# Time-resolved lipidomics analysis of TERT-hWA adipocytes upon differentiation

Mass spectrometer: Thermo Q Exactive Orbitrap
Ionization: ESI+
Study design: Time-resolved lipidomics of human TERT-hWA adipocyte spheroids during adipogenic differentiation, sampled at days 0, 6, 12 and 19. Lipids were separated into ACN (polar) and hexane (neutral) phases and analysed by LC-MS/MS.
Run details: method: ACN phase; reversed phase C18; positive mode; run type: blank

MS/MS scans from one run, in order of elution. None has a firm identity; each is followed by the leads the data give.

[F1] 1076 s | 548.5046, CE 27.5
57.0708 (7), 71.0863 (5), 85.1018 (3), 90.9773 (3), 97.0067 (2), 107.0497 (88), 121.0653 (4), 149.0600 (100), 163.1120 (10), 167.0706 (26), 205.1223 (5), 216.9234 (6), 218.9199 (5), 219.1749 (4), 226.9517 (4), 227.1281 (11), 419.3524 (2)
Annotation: [M+NH4]+ of C35H62O3; probably Irganox 1076, CCCCCCCCCCCCCCCCCCOC(=O)CCc1cc(C(C)(C)C)c(O)c(C(C)(C)C)c1 or a near isomer.
Structure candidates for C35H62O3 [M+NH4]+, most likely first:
  0.83 Irganox 1076, CCCCCCCCCCCCCCCCCCOC(=O)CCc1cc(C(C)(C)C)c(O)c(C(C)(C)C)c1
  0.17 none of these
Annotated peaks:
  57.0708 = C4H9+
  71.0863 = C5H11+
  107.0497 = C7H7O+
  149.0600 = C9H9O2+
  163.1120 = C11H15O+
  167.0706 = C9H11O3+
  205.1223 = C13H17O2+

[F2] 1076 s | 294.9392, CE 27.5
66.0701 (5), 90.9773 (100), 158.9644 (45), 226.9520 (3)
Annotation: Reads as inorganic or metal-containing ion.

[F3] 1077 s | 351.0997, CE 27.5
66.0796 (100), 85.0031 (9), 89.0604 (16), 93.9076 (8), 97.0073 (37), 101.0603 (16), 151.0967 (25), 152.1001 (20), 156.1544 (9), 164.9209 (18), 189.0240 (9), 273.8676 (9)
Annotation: Composition C19H20KO4+; not identified further. This ion alone may not settle the call. Some main peaks are unassigned, so the spectrum may be mixed. The spectrum may be mixed.
